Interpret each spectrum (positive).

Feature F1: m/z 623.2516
strong (>30%): 623.252 [C35H35N4O7+ precursor]
medium (5-30%): 238.111 499.215 518.243 [C33H32N3O3+] 540.007 545.220 [C33H29N4O4+] 570.265 573.214 [C34H29N4O5+] 605.239 [C35H33N4O6+] 621.232
Assignment: Tentative composition C35H35N4O7+. Class: Tetrapyrroles and derivatives. Retention time: 516 s.

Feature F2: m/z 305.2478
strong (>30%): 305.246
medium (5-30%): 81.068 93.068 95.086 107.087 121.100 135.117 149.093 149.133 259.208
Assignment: Composition C20H33O2+; not identified further. Retention time: 520 s.

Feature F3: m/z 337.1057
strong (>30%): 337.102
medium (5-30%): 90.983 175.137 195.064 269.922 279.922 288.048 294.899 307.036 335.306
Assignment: Tentative composition C18H18NaO5+. This scan alone may not settle the call. Retention time: 523 s.

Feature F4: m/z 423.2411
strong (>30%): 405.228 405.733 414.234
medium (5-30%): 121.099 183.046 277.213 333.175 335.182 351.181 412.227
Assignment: Mass differences fit H2O to 405.228. No confident formula. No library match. Retention time: 525 s.

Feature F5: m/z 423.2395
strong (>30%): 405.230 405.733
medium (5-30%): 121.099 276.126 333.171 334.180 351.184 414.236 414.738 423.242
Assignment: Mass differences fit H2O to 405.230. No confident formula. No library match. Retention time: 526 s.

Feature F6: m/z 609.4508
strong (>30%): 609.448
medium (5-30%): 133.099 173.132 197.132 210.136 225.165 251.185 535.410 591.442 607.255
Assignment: Tentative composition C39H61O5+. Retention time: 527 s.

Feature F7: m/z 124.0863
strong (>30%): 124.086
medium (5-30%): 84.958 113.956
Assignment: Tentative composition C6H10N3+. This scan alone may not settle the call. Retention time: 535 s.

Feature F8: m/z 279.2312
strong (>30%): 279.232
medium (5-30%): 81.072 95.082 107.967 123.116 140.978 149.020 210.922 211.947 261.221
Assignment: Tentative composition C18H31O2+. Much of the strong signal is not assigned to this ion. Retention time: 536 s.

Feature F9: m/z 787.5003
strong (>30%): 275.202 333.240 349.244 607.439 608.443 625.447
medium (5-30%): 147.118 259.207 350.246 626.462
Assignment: Mass differences fit C6H10O5 to 625.447, C6H12O6 to 607.439. No confident formula. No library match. Retention time: 538 s.

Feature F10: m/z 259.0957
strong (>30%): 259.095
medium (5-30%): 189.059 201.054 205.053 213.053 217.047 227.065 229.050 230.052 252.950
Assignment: Tentative composition C15H15O4+. Retention time: 540 s.

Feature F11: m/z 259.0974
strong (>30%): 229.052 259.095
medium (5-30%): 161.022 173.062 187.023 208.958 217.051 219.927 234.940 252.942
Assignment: Tentative composition C15H15O4+. This scan alone may not settle the call. Retention time: 541 s.

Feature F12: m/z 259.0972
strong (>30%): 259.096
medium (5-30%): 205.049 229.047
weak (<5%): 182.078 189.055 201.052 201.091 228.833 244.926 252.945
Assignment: Tentative composition C15H15O4+. Retention time: 542 s.

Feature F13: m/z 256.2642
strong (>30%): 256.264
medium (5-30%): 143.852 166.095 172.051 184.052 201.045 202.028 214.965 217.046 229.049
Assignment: Tentative composition C16H34NO+. This scan alone may not settle the call. Retention time: 545 s.

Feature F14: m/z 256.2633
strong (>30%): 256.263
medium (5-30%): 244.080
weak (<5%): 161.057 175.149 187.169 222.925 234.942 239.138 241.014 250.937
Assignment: Tentative composition C16H34NO+. This scan alone may not settle the call. Retention time: 546 s.

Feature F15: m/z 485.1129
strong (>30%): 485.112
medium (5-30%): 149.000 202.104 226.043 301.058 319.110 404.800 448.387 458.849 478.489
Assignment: Tentative composition C23H21F3N2NaO3S+. This ion alone may not settle the call. Retention time: 546 s.

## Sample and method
Species: Citrus sinensis
Mass spectrometer: maXis 4G
Preparation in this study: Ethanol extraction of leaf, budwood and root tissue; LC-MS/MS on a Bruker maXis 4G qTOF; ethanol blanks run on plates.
Run details: strain: Hamlin scion; material: Leaf; extract: ethanol
Project: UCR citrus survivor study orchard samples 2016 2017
